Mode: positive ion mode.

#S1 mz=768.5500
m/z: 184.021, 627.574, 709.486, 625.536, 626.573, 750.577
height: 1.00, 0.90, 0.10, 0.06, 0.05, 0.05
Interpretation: Tentative composition C43H79NO8P+. This scan alone may not settle the call. Eluted at 36.7 min.

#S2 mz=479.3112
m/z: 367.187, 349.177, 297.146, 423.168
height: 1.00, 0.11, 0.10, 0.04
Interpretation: Tentative composition C31H43O4+. Estimated probability 0.50. Eluted at 34.2 min.
Peak assignments: 367.187 C23H27O4+ (loss of C8H16) | 349.177 C23H25O3+ (loss of C8H18O) | 297.146 C19H21O3+ (loss of C12H22O)

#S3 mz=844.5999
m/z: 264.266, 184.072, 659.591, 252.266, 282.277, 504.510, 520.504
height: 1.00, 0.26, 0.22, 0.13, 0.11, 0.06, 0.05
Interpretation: Likely the lipid PS 40:2 (C46H86NO10P, [M+H]+). This scan alone may not settle the call. Estimated probability 0.80. Eluted at 33.2 min.
Peak assignments: 659.591 C43H79O4+ (loss of C3H8NO6P) | 520.504 C34H66NO2+ | 504.510 C34H66NO+ | 282.277 C18H36NO+ | 264.266 C18H34N+ | 252.266 C17H34N+ | 184.072 C5H15NO4P+

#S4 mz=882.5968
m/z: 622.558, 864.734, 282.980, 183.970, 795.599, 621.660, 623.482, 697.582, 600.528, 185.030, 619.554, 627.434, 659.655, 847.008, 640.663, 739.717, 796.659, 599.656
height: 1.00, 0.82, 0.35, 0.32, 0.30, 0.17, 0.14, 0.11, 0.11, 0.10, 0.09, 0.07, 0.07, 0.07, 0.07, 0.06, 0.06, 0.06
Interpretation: Tentative composition C45H89NO13P+. Another ion of the same compound would help confirm this. Eluted at 33.4 min.

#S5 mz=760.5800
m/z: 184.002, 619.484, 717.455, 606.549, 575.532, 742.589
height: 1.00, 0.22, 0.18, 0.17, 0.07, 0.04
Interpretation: Composition C42H83NO8P+; not identified further. Eluted at 35.2 min.

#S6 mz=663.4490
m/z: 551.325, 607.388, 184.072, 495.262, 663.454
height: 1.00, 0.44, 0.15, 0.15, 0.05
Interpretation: Likely Tris(2,4-di-tert-butylphenyl)phosphate, CC(C)(C)c1ccc(OP(=O)(Oc2ccc(C(C)(C)C)cc2C(C)(C)C)Oc2ccc(C(C)(C)C)cc2C(C)(C)C)c(C(C)(C)C)c1 or a close isomer (C42H63O4P, [M+H]+). Estimated probability 0.76. Eluted at 34.4 min.
Peak assignments: 663.454 C42H64O4P+ (precursor) | 607.388 C38H56O4P+ (loss of C4H8) | 551.325 C34H48O4P+ (loss of C8H16) | 495.262 C30H40O4P+ (loss of C12H24)
Structure candidates for C42H63O4P [M+H]+, most likely first: 0.38 Tris(2,4-di-tert-butylphenyl)phosphate, CC(C)(C)c1ccc(OP(=O)(Oc2ccc(C(C)(C)C)cc2C(C)(C)C)Oc2ccc(C(C)(C)C)cc2C(C)(C)C)c(C(C)(C)C)c1 | 0.62 none of these

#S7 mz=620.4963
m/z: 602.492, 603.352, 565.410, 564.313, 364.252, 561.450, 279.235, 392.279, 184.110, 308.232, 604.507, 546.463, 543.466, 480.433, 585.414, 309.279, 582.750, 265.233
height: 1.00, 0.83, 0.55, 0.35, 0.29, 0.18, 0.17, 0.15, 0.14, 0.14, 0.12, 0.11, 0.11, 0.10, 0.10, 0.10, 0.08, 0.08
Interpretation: Composition C34H71NO6P+; not identified further. This scan alone may not settle the call. Eluted at 36.1 min.

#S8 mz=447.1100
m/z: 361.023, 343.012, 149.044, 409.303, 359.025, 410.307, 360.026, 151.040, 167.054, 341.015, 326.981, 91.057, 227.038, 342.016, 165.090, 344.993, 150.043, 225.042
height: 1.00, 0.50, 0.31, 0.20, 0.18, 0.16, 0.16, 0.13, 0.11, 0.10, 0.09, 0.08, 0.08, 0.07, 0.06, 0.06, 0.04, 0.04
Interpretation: By mass alone: 165.090 C10H13O2+, 149.044 C5H9O5+. Eluted at 35.1 min.

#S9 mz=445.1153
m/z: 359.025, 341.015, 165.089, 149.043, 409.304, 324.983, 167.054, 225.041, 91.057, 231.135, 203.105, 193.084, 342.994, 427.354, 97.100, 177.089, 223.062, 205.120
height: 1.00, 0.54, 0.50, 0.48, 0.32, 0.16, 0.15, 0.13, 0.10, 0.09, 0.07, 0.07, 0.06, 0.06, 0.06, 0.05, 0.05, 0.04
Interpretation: Likely siloxane background ion. Estimated probability 0.95. Eluted at 36.0 min.

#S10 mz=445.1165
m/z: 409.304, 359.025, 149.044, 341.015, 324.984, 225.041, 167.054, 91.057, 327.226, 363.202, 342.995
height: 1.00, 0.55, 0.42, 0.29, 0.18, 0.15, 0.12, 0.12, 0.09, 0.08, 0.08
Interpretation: Likely siloxane background ion. Estimated probability 0.95. Eluted at 35.0 min.

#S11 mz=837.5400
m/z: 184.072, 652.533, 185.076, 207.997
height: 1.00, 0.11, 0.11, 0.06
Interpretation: Tentatively the lipid PS 40:6 (C46H78NO10P, [M+H]+). The selected precursor is its M+1 isotope peak. Estimated probability 0.68. Eluted at 34.7 min.

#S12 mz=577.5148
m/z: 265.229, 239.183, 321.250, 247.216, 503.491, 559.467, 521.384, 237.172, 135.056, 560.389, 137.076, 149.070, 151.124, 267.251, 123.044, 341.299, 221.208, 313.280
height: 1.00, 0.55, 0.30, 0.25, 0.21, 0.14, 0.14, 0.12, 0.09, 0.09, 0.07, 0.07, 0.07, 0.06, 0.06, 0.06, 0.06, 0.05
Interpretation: Composition C37H69O4+; not identified further. This scan alone may not settle the call. Eluted at 32.2 min.

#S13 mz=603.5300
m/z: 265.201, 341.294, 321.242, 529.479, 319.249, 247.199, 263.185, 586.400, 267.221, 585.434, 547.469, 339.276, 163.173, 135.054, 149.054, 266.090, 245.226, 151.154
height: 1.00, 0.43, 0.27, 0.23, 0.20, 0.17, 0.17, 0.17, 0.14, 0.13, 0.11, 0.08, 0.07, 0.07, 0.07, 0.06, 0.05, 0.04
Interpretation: Composition C39H71O4+; not identified further. This scan alone may not settle the call. Eluted at 36.1 min.

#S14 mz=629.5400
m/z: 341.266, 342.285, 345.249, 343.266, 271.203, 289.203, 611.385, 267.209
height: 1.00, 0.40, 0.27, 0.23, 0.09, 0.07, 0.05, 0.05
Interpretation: Tentative formulas, best first: C36H73N2O6+, score 0.15. Eluted at 34.8 min.

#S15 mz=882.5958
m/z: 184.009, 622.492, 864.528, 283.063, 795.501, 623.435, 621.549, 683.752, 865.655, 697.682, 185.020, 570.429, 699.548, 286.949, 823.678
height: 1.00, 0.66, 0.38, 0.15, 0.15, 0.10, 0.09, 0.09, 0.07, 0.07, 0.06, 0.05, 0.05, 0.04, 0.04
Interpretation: Tentative composition C52H85NO8P+. This scan alone may not settle the call. Eluted at 35.7 min.

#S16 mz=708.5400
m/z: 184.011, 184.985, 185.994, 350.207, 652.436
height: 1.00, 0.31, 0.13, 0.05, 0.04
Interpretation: Tentative formulas, best first: C38H80NO6P2+, score 0.28. Eluted at 36.8 min.

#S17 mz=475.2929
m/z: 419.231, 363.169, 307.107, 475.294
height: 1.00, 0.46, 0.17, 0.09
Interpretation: [M+H]+ of C28H43O4P; best candidate, uncertain: bis(2,4-ditert-butylphenyl) hydrogen phosphate, CC(C)(C)c1ccc(OP(=O)(O)Oc2ccc(C(C)(C)C)cc2C(C)(C)C)c(C(C)(C)C)c1. Estimated probability 0.55. Eluted at 34.1 min.
Peak assignments: 475.294 C28H44O4P+ (precursor) | 419.231 C24H36O4P+ (loss of C4H8) | 363.169 C20H28O4P+ (loss of C8H16) | 307.107 C16H20O4P+ (loss of C12H24)
Structure candidates for C28H43O4P [M+H]+, most likely first: 0.55 bis(2,4-ditert-butylphenyl) hydrogen phosphate, CC(C)(C)c1ccc(OP(=O)(O)Oc2ccc(C(C)(C)C)cc2C(C)(C)C)c(C(C)(C)C)c1 | 0.08 CC(C)(C)CC(C)(C)c1ccc(OP(=O)(O)Oc2ccc(C(C)(C)CC(C)(C)C)cc2)cc1 | 0.03 bis(2,6-ditert-butylphenyl) hydrogen phosphate, CC(C)(C)c1cccc(C(C)(C)C)c1OP(=O)(O)Oc1c(C(C)(C)C)cccc1C(C)(C)C | 0.34 none of these

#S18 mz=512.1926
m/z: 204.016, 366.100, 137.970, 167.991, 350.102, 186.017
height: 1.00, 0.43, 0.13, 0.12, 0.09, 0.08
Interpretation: Composition C20H34NO14+; not identified further. This scan alone may not settle the call. Much of the strong signal is not assigned to this ion. Eluted at 33.5 min.

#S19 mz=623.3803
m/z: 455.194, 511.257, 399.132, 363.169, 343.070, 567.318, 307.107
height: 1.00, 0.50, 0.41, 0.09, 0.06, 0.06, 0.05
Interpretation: Tentative formulas, best first: C38H56O5P+, score 0.50. Eluted at 33.0 min.

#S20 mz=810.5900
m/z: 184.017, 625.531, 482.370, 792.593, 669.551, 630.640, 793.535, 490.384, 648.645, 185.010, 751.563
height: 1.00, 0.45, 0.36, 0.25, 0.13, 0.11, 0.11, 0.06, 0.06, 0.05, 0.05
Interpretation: Tentative composition C46H85NO8P+. This scan alone may not settle the call. Eluted at 35.3 min.

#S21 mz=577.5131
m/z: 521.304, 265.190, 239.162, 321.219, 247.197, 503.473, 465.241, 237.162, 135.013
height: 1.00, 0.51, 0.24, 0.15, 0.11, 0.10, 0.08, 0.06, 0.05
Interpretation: Composition C37H69O4+; not identified further. This scan alone may not settle the call. Eluted at 33.3 min.

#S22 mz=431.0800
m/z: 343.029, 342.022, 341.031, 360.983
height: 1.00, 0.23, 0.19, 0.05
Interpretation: Tentative formulas, best first: C19H19N4O4S2+, score 0.10. Eluted at 35.3 min.

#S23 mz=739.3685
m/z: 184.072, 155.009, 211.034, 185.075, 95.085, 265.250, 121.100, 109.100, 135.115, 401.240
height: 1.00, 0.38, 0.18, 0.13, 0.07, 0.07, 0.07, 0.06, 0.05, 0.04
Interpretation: By mass alone: 121.100 C9H13+, 109.100 C8H13+, 95.085 C7H11+. Eluted at 32.8 min.

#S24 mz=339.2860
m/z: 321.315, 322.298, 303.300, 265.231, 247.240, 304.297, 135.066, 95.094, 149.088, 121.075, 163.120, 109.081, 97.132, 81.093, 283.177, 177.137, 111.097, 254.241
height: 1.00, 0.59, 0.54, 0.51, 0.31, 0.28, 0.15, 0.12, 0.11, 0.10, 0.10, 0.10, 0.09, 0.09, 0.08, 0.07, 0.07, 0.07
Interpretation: Composition C21H39O3+; not identified further. This scan alone may not settle the call. Much of the strong signal is not assigned to this ion. Eluted at 35.8 min.

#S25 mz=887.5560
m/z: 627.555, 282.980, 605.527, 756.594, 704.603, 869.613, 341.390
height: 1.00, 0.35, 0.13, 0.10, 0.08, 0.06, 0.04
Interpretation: C45H85NaO13P+; most likely C45H85O13P as [M+Na]+. No structure assigned. This scan alone may not settle the call. Estimated probability 0.93. Eluted at 36.6 min.
Peak assignments: 282.980 C5H9NaO10P+

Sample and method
Organism: Homo sapiens
Instrument: LTQ Orbitrap Velos
Preparation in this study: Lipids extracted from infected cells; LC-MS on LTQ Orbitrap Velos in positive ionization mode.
Treatment: icSARS-CoV delta ORF6 mutant infection
Strain: 2B4
Dose: MOI 5
Time: 48 h post-infection
Method: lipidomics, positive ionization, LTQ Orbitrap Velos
Material: cells
Data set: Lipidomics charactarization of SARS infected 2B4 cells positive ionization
